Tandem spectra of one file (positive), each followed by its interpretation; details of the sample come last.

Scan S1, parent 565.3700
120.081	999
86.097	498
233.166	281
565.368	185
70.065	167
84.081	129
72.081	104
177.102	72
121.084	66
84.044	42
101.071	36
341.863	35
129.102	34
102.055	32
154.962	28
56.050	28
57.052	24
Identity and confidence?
Candidate ion formulas, none certain: C27H53N2O10+ (86% of fragment height). If C27H53N2O10+: peaks explained: 233.166 C14H21N2O+, 177.102 C10H13N2O+, 120.081 C8H10N+, 86.097 C5H12N+, 84.081 C5H10N+, 84.044 C4H6NO+, 72.081 C4H10N+, 70.065 C4H8N+. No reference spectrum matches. Retention 3.8 min.

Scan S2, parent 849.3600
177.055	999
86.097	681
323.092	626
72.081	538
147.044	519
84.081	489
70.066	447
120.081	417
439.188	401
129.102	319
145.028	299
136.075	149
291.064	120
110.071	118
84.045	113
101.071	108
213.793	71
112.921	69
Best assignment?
C40H62N2NaO12S2+; most likely C20H31NO6S as [2M+Na]+. No structure assigned. Another ion of the same compound would help confirm this. Confidence 0.75. Retention 4.0 min.
Peak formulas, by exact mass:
- 70.066 C4H8N+
- 72.081 C4H10N+
- 84.045 C4H6NO+
- 84.081 C5H10N+
- 86.097 C5H12N+
- 101.071 C4H9N2O+
- 120.081 C8H10N+
- 129.102 C6H13N2O+
- 136.075 C8H10NO+
- 145.028 C9H5O2+
- 147.044 C9H7O2+
- 177.055 C10H9O3+

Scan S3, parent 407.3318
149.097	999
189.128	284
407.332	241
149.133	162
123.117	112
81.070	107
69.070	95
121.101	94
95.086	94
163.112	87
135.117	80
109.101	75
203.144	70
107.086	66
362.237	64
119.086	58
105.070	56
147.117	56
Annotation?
Candidate ion formulas, none certain: C29H43O+ (89% of fragment height). If C29H43O+: peaks explained: 203.144 C14H19O+, 189.128 C13H17O+, 163.112 C11H15O+, 149.133 C11H17+, 149.097 C10H13O+, 147.117 C11H15+, 135.117 C10H15+, 123.117 C9H15+, 121.101 C9H13+, 119.086 C9H11+, 109.101 C8H13+, 107.086 C8H11+, 105.070 C8H9+, 95.086 C7H11+, 81.070 C6H9+, 69.070 C5H9+. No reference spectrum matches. Retention 7.0 min.

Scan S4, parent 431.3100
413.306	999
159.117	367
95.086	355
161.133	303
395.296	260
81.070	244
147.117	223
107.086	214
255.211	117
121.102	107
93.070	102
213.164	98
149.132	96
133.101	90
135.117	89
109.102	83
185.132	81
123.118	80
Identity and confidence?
Low-mass fragments fit 161.133 C12H17+, 159.117 C12H15+, 149.132 C11H17+, 147.117 C11H15+, 135.117 C10H15+, 133.101 C10H13+, 123.118 C9H15+, 121.102 C9H13+, 109.102 C8H13+, 107.086 C8H11+, 95.086 C7H11+, 93.070 C7H9+, 81.070 C6H9+. Formula: undetermined. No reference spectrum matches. Retention 4.6 min.

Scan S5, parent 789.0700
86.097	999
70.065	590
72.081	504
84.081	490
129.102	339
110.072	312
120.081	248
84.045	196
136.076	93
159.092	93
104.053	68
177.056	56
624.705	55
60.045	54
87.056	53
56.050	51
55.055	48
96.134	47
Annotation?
Low-mass fragments fit 159.092 C10H11N2+, 120.081 C8H10N+, 87.056 C3H7N2O+, 86.097 C5H12N+, 84.081 C5H10N+, 84.045 C4H6NO+, 72.081 C4H10N+, 70.065 C4H8N+, 60.045 C2H6NO+, 56.050 C3H6N+. Possible markers: 120.081 (phenylalanine immonium), 86.097 (leucine or isoleucine immonium), 84.081 (lysine or pipecolate immonium). Formula: undetermined. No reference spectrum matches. Retention 4.4 min.

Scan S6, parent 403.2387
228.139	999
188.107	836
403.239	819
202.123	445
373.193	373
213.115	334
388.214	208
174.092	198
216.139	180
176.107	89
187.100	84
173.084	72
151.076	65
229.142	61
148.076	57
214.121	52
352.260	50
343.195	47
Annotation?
Ion formula probably C26H31N2O2+. Confidence 0.88. Retention 7.4 min.
Peak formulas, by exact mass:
- 148.076 C9H10NO+
- 151.076 C9H11O2+
- 174.092 C11H12NO+
- 176.107 C11H14NO+
- 188.107 C12H14NO+
- 202.123 C13H16NO+
- 213.115 C14H15NO+•
- 216.139 C14H18NO+
- 228.139 C15H18NO+
- 373.193 C24H25N2O2+ (loss of C2H6)
- 388.214 C25H28N2O2+•
- 403.239 precursor

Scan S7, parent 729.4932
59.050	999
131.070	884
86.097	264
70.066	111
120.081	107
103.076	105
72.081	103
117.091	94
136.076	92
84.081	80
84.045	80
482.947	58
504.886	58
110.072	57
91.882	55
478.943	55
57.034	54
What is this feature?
Low-mass fragments fit 136.076 C8H10NO+, 131.070 C6H11O3+, 120.081 C8H10N+, 117.091 C6H13O2+, 103.076 C5H11O2+, 86.097 C5H12N+, 84.081 C5H10N+, 84.045 C4H6NO+, 72.081 C4H10N+, 70.066 C4H8N+, 59.050 C3H7O+, 57.034 C3H5O+. Possible markers: 86.097 (leucine or isoleucine immonium). Formula: undetermined. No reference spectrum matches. Retention 5.8 min.

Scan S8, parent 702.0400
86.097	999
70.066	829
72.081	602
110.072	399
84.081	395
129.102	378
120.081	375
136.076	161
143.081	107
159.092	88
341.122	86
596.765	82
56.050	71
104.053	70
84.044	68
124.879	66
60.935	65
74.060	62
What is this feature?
Low-mass fragments fit 159.092 C10H11N2+, 143.081 C6H11N2O2+, 120.081 C8H10N+, 110.072 C5H8N3+, 86.097 C5H12N+, 84.081 C5H10N+, 84.044 C4H6NO+, 74.060 C3H8NO+, 72.081 C4H10N+, 70.066 C4H8N+, 56.050 C3H6N+. Possible markers: 120.081 (phenylalanine immonium), 110.072 (histidine immonium), 86.097 (leucine or isoleucine immonium). Formula: undetermined. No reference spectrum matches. Retention 4.8 min.

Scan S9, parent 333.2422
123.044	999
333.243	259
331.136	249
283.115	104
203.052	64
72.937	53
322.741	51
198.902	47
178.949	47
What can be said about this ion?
Ion formula probably C21H33O3+. Confidence 0.81. Retention 6.3 min.
Ranked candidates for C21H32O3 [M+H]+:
- CC1(C)CCCC2(C)C1CCC(C)(O)C2Cc1ccc(O)c(O)c1, p=10%
- CC1(C)CCCC2(C)C1CCC(C)(O)C2Cc1cc(O)ccc1O, p=4%
- not listed, p=86%
Peak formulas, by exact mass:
- 123.044 C7H7O2+
- 333.243 precursor

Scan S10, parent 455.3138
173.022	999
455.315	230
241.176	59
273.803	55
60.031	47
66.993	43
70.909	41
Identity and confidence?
C27H44NaO4+; most likely C27H44O4 as [M+Na]+. No structure assigned. Confidence 0.70. Retention 8.4 min.
Ranked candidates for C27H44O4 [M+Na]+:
- Gitogenin, CC1CCC2(OC1)OC1CC3C4CCC5CC(O)C(O)CC5(C)C4CCC3(C)C1C2C, p=15%
- not listed, p=85%
Peak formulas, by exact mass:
- 173.022 C8H6NaO3+
- 455.315 precursor

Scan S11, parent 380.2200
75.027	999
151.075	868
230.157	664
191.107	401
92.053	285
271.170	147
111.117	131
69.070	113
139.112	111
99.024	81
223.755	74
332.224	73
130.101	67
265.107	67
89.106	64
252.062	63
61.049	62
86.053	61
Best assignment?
Low-mass fragments fit 139.112 C9H15O+, 111.117 C8H15+, 69.070 C5H9+. Formula: undetermined. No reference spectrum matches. Retention 5.3 min.

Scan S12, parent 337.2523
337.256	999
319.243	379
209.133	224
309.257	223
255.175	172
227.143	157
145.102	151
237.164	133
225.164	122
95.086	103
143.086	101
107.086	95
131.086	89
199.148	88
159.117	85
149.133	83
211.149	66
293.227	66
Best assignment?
Neutral losses: H2O to 319.243. Low-mass fragments fit 159.117 C12H15+, 149.133 C11H17+, 145.102 C11H13+, 143.086 C11H11+, 131.086 C10H11+, 107.086 C8H11+, 95.086 C7H11+. Formula: undetermined. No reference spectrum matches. Retention 5.4 min.

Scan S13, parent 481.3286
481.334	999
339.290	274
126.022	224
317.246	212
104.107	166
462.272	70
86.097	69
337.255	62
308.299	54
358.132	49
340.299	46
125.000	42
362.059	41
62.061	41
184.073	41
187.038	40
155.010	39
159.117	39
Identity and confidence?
Low-mass fragments fit 159.117 C12H15+, 104.107 C5H14NO+, 86.097 C5H12N+, 62.061 C2H8NO+. Possible markers: 104.107 (choline). Formula: undetermined. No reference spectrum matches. Retention 6.6 min.

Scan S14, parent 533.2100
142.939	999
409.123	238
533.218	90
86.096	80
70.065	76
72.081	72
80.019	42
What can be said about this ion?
Low-mass fragments fit 86.096 C5H12N+, 72.081 C4H10N+, 70.065 C4H8N+. Formula: undetermined. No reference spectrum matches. Retention 4.4 min.

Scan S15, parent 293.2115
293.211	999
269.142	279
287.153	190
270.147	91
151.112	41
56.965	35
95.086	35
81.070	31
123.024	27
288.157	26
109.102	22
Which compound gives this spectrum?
Ion formula probably C18H29O3+. This spectrum alone may not be enough to confirm it. Retention 6.9 min.

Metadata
Organism or sample type: Mus musculus
Acquired on: Q Exactive
Sample: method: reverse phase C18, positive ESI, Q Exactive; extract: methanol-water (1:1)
Data set: ABX 3D Mouse Plates 1-16
